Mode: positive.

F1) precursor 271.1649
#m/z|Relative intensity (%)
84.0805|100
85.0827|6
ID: Ion formula probably C13H23N2O4+. Likely class: Carboxylic acids and derivatives. (p = 0.68).
Fragment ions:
  84.0805: C5H10N+

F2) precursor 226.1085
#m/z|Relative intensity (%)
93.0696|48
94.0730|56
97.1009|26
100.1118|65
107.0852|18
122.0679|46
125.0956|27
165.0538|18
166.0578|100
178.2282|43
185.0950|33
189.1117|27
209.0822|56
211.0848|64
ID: Mass differences fit NH3 to 209.0822. By mass alone: 125.0956 C8H13O+, 107.0852 C8H11+, 100.1118 C6H14N+, 97.1009 C7H13+, 93.0696 C7H9+.

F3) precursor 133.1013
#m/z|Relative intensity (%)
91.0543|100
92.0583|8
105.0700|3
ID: Composition C10H13+; not identified further. (p = 1.00).
Fragment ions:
  91.0543: C7H7+ (loss of C3H6)

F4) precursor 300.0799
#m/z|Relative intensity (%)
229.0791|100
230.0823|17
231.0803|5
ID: C15H14N3O2S+; most likely C15H13N3O2S as [M+H]+. No structure assigned. (p = 0.83).
Fragment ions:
  229.0791: C13H13N2S+ (loss of C2HNO2)

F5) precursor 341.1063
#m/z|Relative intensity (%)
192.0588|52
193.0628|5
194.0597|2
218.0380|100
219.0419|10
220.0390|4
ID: Ion formula probably C17H17N4O2S+. (p = 0.68).
Fragment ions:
  192.0588: C9H10N3S+
  218.0380: C10H8N3OS+
Candidates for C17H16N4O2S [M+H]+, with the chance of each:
  COc1ccc(NC(=O)Nc2nnc(-c3ccc(C)cc3)s2)cc1 (0.27)
  other (0.73)

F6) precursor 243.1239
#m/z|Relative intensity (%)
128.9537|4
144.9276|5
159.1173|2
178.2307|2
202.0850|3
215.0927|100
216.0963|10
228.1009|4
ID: Ion formula probably C13H15N4O+. (p = 0.68).
Fragment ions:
  215.0927: C11H11N4O+ (loss of C2H4)

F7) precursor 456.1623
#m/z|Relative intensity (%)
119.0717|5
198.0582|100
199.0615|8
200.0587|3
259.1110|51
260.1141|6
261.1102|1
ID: C20H30N3O5S2+; most likely C20H29N3O5S2 as [M+H]+. No structure assigned. Likely class: Benzene and substituted derivatives. (p = 0.74).
Fragment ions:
  198.0582: C9H12NO2S+
Candidates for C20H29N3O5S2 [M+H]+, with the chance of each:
  CN(CCCOc1ccc(NS(C)(=O)=O)cc1)CCc1ccc(NS(C)(=O)=O)cc1 (0.14)
  CCS(=O)(=O)Nc1ccc(OCCN(C)CCc2ccc(NS(C)(=O)=O)cc2)cc1 (0.04)
  other (0.82)

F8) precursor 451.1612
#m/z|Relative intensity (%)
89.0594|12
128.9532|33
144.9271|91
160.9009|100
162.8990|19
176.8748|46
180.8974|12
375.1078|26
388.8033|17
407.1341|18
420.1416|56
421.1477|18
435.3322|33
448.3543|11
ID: By mass alone: 89.0594 C4H9O2+.

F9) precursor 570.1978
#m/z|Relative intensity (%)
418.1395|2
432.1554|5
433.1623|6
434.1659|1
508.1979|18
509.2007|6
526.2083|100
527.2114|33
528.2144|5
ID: Ion formula probably C30H28N5O7+. (p = 0.51).
Fragment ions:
  432.1554: C24H22N3O5+
  508.1979: C29H26N5O4+ (loss of CH2O3)
  526.2083: C29H28N5O5+ (loss of CO2)

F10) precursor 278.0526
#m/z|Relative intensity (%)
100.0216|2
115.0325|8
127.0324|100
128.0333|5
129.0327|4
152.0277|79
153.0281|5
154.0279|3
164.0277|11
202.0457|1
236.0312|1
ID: [M+H]+ of C11H11N5S2; a weak lead is Nc1ncc(CCNc2ncnc3ccsc23)s1 or something close to it. Likely class: Diazines. (p = 0.50).
Fragment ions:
  115.0325: C4H7N2S+
  127.0324: C5H7N2S+
  152.0277: C6H6N3S+
  164.0277: C7H6N3S+
Candidates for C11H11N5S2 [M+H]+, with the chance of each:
  Nc1nc(CCNc2ncnc3sccc23)cs1 (0.24)
  Nc1nc(CCNc2ncnc3ccsc23)cs1 (in silico) (0.09)
  Nc1ncc(CCNc2ncnc3ccsc23)s1 (0.07)
  other (0.60)

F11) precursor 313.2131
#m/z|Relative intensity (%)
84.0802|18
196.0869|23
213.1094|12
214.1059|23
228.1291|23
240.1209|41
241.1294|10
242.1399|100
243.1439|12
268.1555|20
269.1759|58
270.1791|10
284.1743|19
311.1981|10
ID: C17H25N6+; most likely C17H24N6 as [M+H]+. No structure assigned. Likely class: Diazinanes. (p = 0.75).
Fragment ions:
  84.0802: C5H10N+
  196.0869: C12H10N3+
  242.1399: C13H16N5+ (loss of C4H9N)
  268.1555: C15H18N5+ (loss of C2H7N)
  269.1759: C16H21N4+ (loss of CH4N2)
  284.1743: C15H20N6+•
Candidates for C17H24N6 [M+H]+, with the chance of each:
  CCN1CCN(c2ccc(Nc3cc(NC)ncn3)cc2)CC1 (0.38)
  other (0.62)

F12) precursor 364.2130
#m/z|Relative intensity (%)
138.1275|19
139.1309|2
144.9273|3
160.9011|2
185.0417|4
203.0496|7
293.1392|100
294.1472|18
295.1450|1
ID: By mass alone: 138.1275 C9H16N+.

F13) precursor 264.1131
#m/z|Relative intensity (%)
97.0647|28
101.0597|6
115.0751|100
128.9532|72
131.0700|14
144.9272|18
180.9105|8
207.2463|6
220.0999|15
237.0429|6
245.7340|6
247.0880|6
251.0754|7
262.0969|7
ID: By mass alone: 97.0647 C6H9O+.

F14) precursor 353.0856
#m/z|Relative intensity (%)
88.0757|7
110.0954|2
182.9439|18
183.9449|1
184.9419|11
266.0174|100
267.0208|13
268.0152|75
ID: Ion formula probably C16H22BrN2O2+. (p = 0.81).
Fragment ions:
  88.0757: C4H10NO+
  182.9439: C7H4BrO+
  266.0174: C12H13BrNO+ (loss of C4H9NO)

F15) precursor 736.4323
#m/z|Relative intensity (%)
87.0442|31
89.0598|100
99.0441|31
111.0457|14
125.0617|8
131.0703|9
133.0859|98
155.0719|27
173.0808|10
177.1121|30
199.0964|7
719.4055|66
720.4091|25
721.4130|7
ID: Ion formula probably C32H66NO17+. (p = 0.56).
Fragment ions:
  87.0442: C4H7O2+
  89.0598: C4H9O2+
  99.0441: C5H7O2+
  131.0703: C6H11O3+
  133.0859: C6H13O3+
  155.0719: C11H9N+•
  173.0808: C8H13O4+
  177.1121: C8H17O4+
  199.0964: C10H15O4+
  719.4055: C32H63O17+ (loss of NH3)

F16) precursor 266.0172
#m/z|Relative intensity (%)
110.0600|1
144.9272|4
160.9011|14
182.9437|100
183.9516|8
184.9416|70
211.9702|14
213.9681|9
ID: C12H13BrNO+; most likely C12H12BrNO as [M+H]+. No structure assigned. Likely class: Benzene and substituted derivatives. (p = 0.86).
Fragment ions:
  144.9272: C4H2BrO+
  182.9437: C7H4BrO+ (loss of C5H9N)
  211.9702: C8H7BrNO+ (loss of C4H6)

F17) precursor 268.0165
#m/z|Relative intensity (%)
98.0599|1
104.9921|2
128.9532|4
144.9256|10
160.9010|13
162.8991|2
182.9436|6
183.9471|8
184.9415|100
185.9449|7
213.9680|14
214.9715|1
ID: Reads as inorganic or metal-containing ion. (p = 0.65).

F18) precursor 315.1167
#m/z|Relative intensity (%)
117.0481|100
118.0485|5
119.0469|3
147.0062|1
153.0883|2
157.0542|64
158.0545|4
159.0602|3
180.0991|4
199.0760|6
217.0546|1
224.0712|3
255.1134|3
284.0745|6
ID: Tentatively CN=C(NC#N)NCCSSCCNC(=NC)NC#N (C10H18N8S2, [M+H]+). Likely class: Organonitrogen compounds. (p = 0.70).
Fragment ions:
  117.0481: C4H9N2S+
  157.0542: C5H9N4S+
  199.0760: C6H11N6S+
  284.0745: C9H14N7S2+ (loss of CH5N)
Candidates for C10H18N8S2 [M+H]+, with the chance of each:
  CN=C(NC#N)NCCSSCCNC(=NC)NC#N (0.70)
  other (0.30)

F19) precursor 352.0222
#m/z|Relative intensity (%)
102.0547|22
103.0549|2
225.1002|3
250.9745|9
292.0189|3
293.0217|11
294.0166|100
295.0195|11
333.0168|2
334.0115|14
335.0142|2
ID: Mass differences fit H2O to 334.0115. By mass alone: 102.0547 C4H8NO2+.

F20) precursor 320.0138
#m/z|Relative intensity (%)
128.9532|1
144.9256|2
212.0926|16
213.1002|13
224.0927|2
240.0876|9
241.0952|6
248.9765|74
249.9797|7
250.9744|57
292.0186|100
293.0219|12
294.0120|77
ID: C12H11BrN5O+; most likely C12H10BrN5O as [M+H]+. No structure assigned. (p = 0.79).
Fragment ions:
  212.0926: C11H10N5+
  213.1002: C11H11N5+•
  240.0876: C12H10N5O+ (loss of HBr)
  248.9765: C9H6BrN4+ (loss of C3H5NO)
  292.0186: C11H11BrN5+ (loss of CO)

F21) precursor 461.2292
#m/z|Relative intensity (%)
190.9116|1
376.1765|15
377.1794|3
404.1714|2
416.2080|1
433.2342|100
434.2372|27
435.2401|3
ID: Mass differences fit CO to 433.2342.

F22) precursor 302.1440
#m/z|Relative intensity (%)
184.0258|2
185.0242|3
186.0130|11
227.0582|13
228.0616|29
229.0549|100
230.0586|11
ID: Composition C14H23ClN3O2+; not identified further. What was isolated is the M+2 isotope of that ion.

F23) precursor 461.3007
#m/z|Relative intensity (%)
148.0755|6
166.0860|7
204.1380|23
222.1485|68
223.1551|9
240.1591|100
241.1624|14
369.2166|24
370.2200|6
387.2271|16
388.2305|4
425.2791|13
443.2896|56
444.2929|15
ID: C26H41N2O5+; most likely C26H40N2O5 as [M+H]+. No structure assigned. (p = 0.82).
Fragment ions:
  148.0755: C9H10NO+
  166.0860: C9H12NO2+
  204.1380: C13H18NO+
  222.1485: C13H20NO2+
  240.1591: C13H22NO3+
  387.2271: C22H31N2O4+ (loss of C4H10O)
  425.2791: C26H37N2O3+ (loss of 2 H2O)
  443.2896: C26H39N2O4+ (loss of H2O)
Candidates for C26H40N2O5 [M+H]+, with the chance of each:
  CC(C)(C)NCC(O)c1ccc(O)c(Cc2cc(C(O)CNC(C)(C)C)cc(CO)c2O)c1 (0.30)
  CC(C)(C)NCC(O)c1ccc(O)c(COCc2cc(C(O)CNC(C)(C)C)ccc2O)c1 (0.27)
  CC(C)(C)NCC(OC(CNC(C)(C)C)c1ccc(O)c(CO)c1)c1ccc(O)c(CO)c1 (0.06)
  CC(C)(C)NCC(O)c1ccc(O)c(CN(CC(O)c2ccc(O)c(CO)c2)C(C)(C)C)c1 (0.04)
  other (0.33)

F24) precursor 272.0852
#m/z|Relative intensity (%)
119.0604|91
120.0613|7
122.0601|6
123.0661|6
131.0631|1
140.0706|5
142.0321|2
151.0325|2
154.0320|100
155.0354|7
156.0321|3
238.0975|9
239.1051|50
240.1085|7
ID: [M+H]+ of C14H13N3OS, probably Cc1c(CSc2nc3ccccc3[nH]2)[nH]ccc1=O. (p = 0.72).
Fragment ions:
  119.0604: C7H7N2+
  122.0601: C7H8NO+
  154.0320: C7H8NOS+
  238.0975: C14H12N3O+ (loss of H2S)
  239.1051: C14H13N3O+•
Candidates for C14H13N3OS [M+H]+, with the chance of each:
  Cc1c(CSc2nc3ccccc3[nH]2)[nH]ccc1=O (0.72)
  other (0.28)

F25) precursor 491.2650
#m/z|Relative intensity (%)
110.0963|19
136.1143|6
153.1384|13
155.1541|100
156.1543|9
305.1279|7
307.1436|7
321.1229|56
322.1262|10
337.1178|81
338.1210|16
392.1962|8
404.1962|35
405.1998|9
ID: C28H35N4O4+; most likely C28H34N4O4 as [M+H]+. No structure assigned. (p = 0.79).
Fragment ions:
  110.0963: C7H12N+
  153.1384: C9H17N2+
  155.1541: C9H19N2+
  305.1279: C19H17N2O2+
  307.1436: C19H19N2O2+
  321.1229: C19H17N2O3+
  337.1178: C19H17N2O4+
  392.1962: C23H26N3O3+ (loss of C5H9NO)
  404.1962: C24H26N3O3+ (loss of C4H9NO)

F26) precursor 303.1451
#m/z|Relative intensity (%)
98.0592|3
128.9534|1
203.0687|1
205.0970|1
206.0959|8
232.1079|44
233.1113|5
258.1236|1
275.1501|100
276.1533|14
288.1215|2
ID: Mass differences fit CO to 275.1501. Ranked ion formulas (unconfirmed): C15H19N4O3+ (score 0.72, explains 65%). The first would be C15H18N4O3 as [M+H]+. If C15H19N4O3+: main product ions: 275.1501 C14H19N4O2+, 232.1079 C12H14N3O2+.

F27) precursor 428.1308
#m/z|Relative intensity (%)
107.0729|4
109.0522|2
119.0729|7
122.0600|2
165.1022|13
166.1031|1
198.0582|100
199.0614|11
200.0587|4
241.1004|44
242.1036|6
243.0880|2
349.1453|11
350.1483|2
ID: [M+H]+ of C18H25N3O5S2, probably CS(=O)(=O)Nc1ccc(CCNCCOc2ccc(NS(C)(=O)=O)cc2)cc1. Likely class: Benzene and substituted derivatives. (p = 0.80).
Fragment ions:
  165.1022: C9H13N2O+
  198.0582: C9H12NO2S+
  200.0587: C5H14NO5S+
  241.1004: C11H17N2O2S+
  349.1453: C17H23N3O3S+•
Candidates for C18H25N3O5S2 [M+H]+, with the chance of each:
  CS(=O)(=O)Nc1ccc(CCNCCOc2ccc(NS(C)(=O)=O)cc2)cc1 (0.80)
  other (0.20)

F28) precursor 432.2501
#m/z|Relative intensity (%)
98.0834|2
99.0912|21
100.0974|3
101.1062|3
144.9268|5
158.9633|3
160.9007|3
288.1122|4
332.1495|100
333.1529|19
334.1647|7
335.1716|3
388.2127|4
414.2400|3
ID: Ion formula probably C24H30N7O+. (p = 0.89).
Fragment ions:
  99.0912: C5H11N2+
  288.1122: C18H14N3O+
  332.1495: C19H18N5O+

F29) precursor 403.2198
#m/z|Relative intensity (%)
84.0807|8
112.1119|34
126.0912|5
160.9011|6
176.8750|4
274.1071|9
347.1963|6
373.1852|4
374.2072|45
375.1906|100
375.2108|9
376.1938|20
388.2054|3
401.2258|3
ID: By mass alone: 112.1119 C7H14N+, 84.0807 C5H10N+.
